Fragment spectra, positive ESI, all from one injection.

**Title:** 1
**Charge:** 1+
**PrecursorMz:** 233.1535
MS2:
67.0543  64 C5H7+
71.0495  359 C4H7O+
79.0544  82 C6H7+
81.0700  146 C6H9+
91.0541  482 C7H7+
93.0697  153 C7H9+
95.0854  84 C7H11+
105.0697  244 C8H9+
107.0489  65 C7H7O+
107.0851  147 C8H11+
116.0494  57
117.0697  65 C9H9+
118.0652  197
119.0855  260 C9H11+
131.0852  191 C10H11+
133.1009  68 C10H13+
143.0849  55 C11H11+ loss of C4H10O2
145.1010  873 C11H13+ loss of C4H8O2
159.1170  281 C12H15+ loss of C3H6O2
160.1119  369
173.1325  79 C13H17+ loss of C2H4O2
187.1112  56 C13H15O+ loss of C2H6O
187.1478  707 C14H19+ loss of CH2O2
188.1067  979
205.1595  154
215.1437  138 C15H19O+ loss of H2O
216.1019  174
233.1532  999 precursor
ID: Composition C15H21O2+; not identified further. Retention time: 3.5 min.
Structure candidates for C15H20O2 [M+H]+, most likely first: C=C1C(=O)OC2CC3(C)CCCC(=C)C3CC12: 0.25; other: 0.75

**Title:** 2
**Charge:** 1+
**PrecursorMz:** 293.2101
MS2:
55.0547  201 C4H7+
67.0545  277 C5H7+
69.0701  188 C5H9+
79.0543  267 C6H7+
81.0699  715 C6H9+
83.0855  198 C6H11+
91.0540  186 C7H7+
93.0698  297 C7H9+
95.0492  227 C6H7O+
95.0855  267 C7H11+
105.0699  268 C8H9+
107.0854  264 C8H11+
108.0805  238
109.0647  724 C7H9O+
109.1013  166 C8H13+
119.0855  286 C9H11+
121.1012  189 C9H13+
123.0803  246 C8H11O+
133.1005  280 C10H13+
137.0960  182 C9H13O+
145.1014  156 C11H13+
147.1165  202 C11H15+
149.0960  209 C10H13O+
151.1116  465 C10H15O+
163.1117  179 C11H15O+
168.1017  850
275.1996  805 C18H27O2+ loss of H2O
293.2120  999 precursor
ID: Ion C18H29O3+, likely [M+H]+ of C18H28O3; structure open. Class: Fatty Acyls. Retention time: 3.7 min.
Structure candidates for C18H28O3 [M+H]+, most likely first: FA 18:4+1O, CCC=CCC1C(=O)C=CC1CCCCCCCC(=O)O: 0.10; 12,13(S)-EOTrE, CCC=CCC1OC1=CC=CCCCCCCCC(=O)O: 0.05; other: 0.85

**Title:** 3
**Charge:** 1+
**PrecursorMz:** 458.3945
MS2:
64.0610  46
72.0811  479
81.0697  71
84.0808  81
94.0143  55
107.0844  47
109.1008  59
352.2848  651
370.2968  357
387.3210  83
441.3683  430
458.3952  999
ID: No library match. Candidate ion formulas, none certain: C25H52N3O4+ 0.22. Neutral losses: NH3 to 441.3683. Small ions: 109.1008 C8H13+, 84.0808 C5H10N+, 81.0697 C6H9+, 72.0811 C4H10N+. Retention time: 3.7 min.

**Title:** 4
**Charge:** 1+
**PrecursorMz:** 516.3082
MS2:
142.0264  999 C2H9NO4P+
251.0041  66
263.2559  58
409.1176  72
448.3425  120
ID: Tentative composition C26H47NO7P+. Retention time: 4.2 min.
Structure candidates for C26H46NO7P [M+H]+, most likely first: AKML C, CC1CCCC=CCCCCCCCCC(O)CC=CC(OP(=O)(O)OCCN)CC=CC(=O)O1: 0.25; other: 0.75

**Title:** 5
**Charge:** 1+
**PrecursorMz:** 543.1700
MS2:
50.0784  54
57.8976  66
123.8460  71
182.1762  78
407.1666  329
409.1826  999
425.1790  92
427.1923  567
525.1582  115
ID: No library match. Candidate ion formulas, none certain: C22H32NaO14+ 0.58. If right, neutral C22H32O14, [M+Na]+. If C22H32NaO14+: fragment formulas: 525.1582 C22H30NaO13+, 427.1923 C19H32NaO9+, 409.1826 C19H30NaO8+, 407.1666 C19H28NaO8+. Neutral losses: H2O to 525.1582. Retention time: 4.3 min.

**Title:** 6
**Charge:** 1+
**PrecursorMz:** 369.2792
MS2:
81.0700  106 C6H9+
91.0539  80 C7H7+
95.0854  189 C7H11+
99.0439  65 C5H7O2+
105.0697  156 C8H9+
107.0854  206 C8H11+
119.0853  104 C9H11+
121.1011  77 C9H13+
131.0851  81 C10H11+
133.1007  92 C10H13+
135.1166  92 C10H15+
145.1012  246 C11H13+
147.1168  188 C11H15+
155.0855  75 C12H11+
157.1005  191 C12H13+
159.1167  265 C12H15+
171.1161  84 C13H15+
173.1319  65 C13H17+
175.1114  92 C12H15O+
185.1335  70
211.1480  108 C16H19+
215.1431  64 C15H19O+
237.1610  64
247.1685  93 C16H23O2+
325.2508  72
335.2374  325 C24H31O+ loss of CH6O
353.2039  97
353.2466  999 C24H33O2+ loss of CH4
ID: Tentative composition C25H37O2+. Retention time: 4.6 min.

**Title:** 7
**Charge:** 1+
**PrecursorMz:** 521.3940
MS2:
84.0808  999 C5H10N+
86.0963  35
112.0759  37
130.0862  274 C6H12NO2+
145.1009  55 C11H13+
147.1123  259 C6H15N2O2+
152.9109  34
172.0025  36
229.1570  37
321.2581  37
339.2698  59
422.3397  50 C29H44NO+ loss of CH9NO4
485.3745  477 C30H49N2O3+ loss of 2 H2O
486.3802  45
503.3813  379
504.3869  53
521.3939  493 precursor
ID: Likely CC(CCC(=O)NCCCCC(N)C(=O)O)C1CCC2C3CCC4CC(O)CCC4(C)C3CC(O)C12C or a close isomer (C30H52N2O5, [M+H]+). Class: Steroids and steroid derivatives. Retention time: 4.6 min.
Structure candidates for C30H52N2O5 [M+H]+, most likely first: Lys-CDCA, CC(CCC(=O)NC(CCCCN)C(=O)O)C1CCC2C3C(O)CC4CC(O)CCC4(C)C3CCC12C: 0.05; CC(CCC(=O)NCCCCC(N)C(=O)O)C1CCC2C3C(O)CC4CC(O)CCC4(C)C3CCC12C (in silico): 0.04; CC(CCC(=O)NCCCCC(N)C(=O)O)C1CCC2C3CCC4CC(O)CCC4(C)C3CC(O)C12C: 0.04; CC(CCC(=O)NCCCCC(N)C(=O)O)C1CCC2C3CC(O)C4CC(O)CCC4(C)C3CCC12C (in silico): 0.04; other: 0.83

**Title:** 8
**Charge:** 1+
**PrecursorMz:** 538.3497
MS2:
57.0221  22
60.0811  24
86.0965  60 C5H12N+
104.1069  999 C5H14NO+
105.9188  27
126.0963  23
158.0085  24
184.0736  113 C5H15NO4P+
258.1084  254
301.9707  30
434.2253  27
497.3227  44 C24H50O8P+ loss of C2H3N
ID: Tentatively the lipid LPC 18:1;O (C26H52NO8P, [M+H]+). Retention time: 4.8 min.

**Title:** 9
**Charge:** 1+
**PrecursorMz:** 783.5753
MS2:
58.9284  60
265.9585  78
337.2543  116
355.2612  480 C24H35O2+
356.2681  287
357.2784  999 C24H37O2+
373.2749  79 C24H37O3+
374.2802  112 C24H38O3+•
604.7491  76
724.5817  86
ID: Ion C48H79O8+, likely [M+H]+ of C48H78O8; structure open. Retention time: 5.8 min.
Structure candidates for C48H78O8 [M+H]+, most likely first: CC(CCC(=O)O)C1CCC2C3C(O)CC4CC(OC(=O)CCC(C)C5CCC6C7C(O)CC8CC(O)CCC8(C)C7CC(O)C56C)CCC4(C)C3CCC12C: 0.33; CC(CCC(=O)OC1CCC2(C)C(C1)CC(O)C1C2CC(O)C2(C)C(C(C)CCC(=O)O)CCC12)C1CCC2C3CCC4CC(O)CCC4(C)C3CC(O)C12C: 0.10; CC(CCC(=O)OC1CCC2(C)C(C1)CC(O)C1C2CC(O)C2(C)C(C(C)CCC(=O)O)CCC12)C1CCC2C3C(O)CC4CC(O)CCC4(C)C3CCC12C: 0.09; other: 0.48

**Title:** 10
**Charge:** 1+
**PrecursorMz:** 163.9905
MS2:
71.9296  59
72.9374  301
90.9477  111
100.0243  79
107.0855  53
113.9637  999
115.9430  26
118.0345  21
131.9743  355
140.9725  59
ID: Likely inorganic or metal-containing ion. Retention time: 6.1 min.

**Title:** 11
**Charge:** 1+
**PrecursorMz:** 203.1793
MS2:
81.0701  124 C6H9+
93.0699  106 C7H9+
95.0854  346 C7H11+
105.0694  111 C8H9+ loss of C7H14
107.0858  103 C8H11+ loss of C7H12
109.1009  85 C8H13+ loss of C7H10
111.9685  646
119.0855  270 C9H11+ loss of C6H12
129.9787  141
131.1240  74
133.1011  310 C10H13+ loss of C5H10
147.1166  278 C11H15+ loss of C4H8
159.1168  86 C12H15+ loss of C3H8
161.1322  132 C12H17+ loss of C3H6
162.1344  75
175.1478  149 C13H19+ loss of C2H4
203.1794  999 precursor
ID: Composition C15H23+; not identified further. Retention time: 6.3 min.

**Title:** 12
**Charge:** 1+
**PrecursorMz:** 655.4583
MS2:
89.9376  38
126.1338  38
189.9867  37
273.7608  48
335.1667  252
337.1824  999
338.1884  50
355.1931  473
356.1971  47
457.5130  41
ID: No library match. Candidate ion formulas, none certain: C37H67O7S+ 0.64. If right, neutral C37H66O7S, [M+H]+. If C37H67O7S+: main product ions: 355.1931 C19H31O4S+, 337.1824 C19H29O3S+, 335.1667 C19H27O3S+. Retention time: 7.0 min.

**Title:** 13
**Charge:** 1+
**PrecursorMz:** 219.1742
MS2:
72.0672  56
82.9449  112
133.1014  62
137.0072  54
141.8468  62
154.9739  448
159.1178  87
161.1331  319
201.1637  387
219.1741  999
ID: Tentative composition C15H23O+. Retention time: 8.1 min.

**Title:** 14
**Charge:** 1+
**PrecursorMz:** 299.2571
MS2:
55.0546  110 C4H7+
57.0703  910 C4H9+
67.0545  365 C5H7+
69.0700  504 C5H9+
71.0857  999 C5H11+
79.0543  74 C6H7+
81.0700  852 C6H9+
83.0855  594 C6H11+
85.1010  72 C6H13+
95.0855  438 C7H11+
97.1011  584 C7H13+
107.0853  313 C8H11+
109.1008  461 C8H13+
111.1167  304 C8H15+
119.0852  118 C9H11+
121.1011  221 C9H13+
123.1167  550 C9H15+
133.1011  221 C10H13+
137.1326  74 C10H17+
141.1270  696 C9H17O+
147.1165  207 C11H15+
161.1323  195 C12H17+
175.1477  91
245.2261  301 C18H29+ loss of 3 H2O
253.2523  107 C17H33O+ loss of CH2O2
263.2376  222 C18H31O+ loss of 2 H2O
281.2462  108 C18H33O2+ loss of H2O
299.2565  255 precursor
ID: Ion C18H35O3+, likely [M+H]+ of C18H34O3; structure open. Class: Fatty Acyls. Retention time: 8.1 min.
Structure candidates for C18H34O3 [M+H]+, most likely first: 9-Oxooctadecanoic acid, CCCCCCCCCC(=O)CCCCCCCC(=O)O: 0.30; 10-Oxooctadecanoic acid, CCCCCCCCC(=O)CCCCCCCCC(=O)O: 0.05; FA 18:1+1O, CCCCCCCCC1OC1CCCCCCCC(=O)O: 0.04; other: 0.61

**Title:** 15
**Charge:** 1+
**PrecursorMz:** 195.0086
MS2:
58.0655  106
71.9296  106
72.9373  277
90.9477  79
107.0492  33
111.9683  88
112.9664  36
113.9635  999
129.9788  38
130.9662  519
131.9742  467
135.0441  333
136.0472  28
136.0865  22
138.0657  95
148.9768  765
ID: Likely inorganic or metal-containing ion. Retention time: 9.1 min.

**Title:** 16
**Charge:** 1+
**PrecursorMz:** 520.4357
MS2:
57.0703  131 C4H9+
96.8947  58
108.9356  64
149.0598  245 C9H9O2+
155.0070  63
167.1433  71 C11H19O+
175.9836  74
177.0547  999 C10H9O3+
195.0663  65
236.1573  71
257.9064  67
361.0392  66
410.8157  68
ID: Ion C32H58NO4+, likely [M+NH4]+ of C32H54O4; structure open. A better scan would help confirm this. Retention time: 10.1 min.

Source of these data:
Organism: Mus musculus
Instrument: Q Exactive
Sleep: ad libitum
Method: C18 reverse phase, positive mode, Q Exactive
Latitude and longitude as deposited: 42.06 N, 87.67 W
Extract: methanol-water (1:1)
Time: pre sleep deprivation
Treatment: BBS (control)
Material: stool
Strain: C57BL/6N
Title: ONR Primary - Stool
Repository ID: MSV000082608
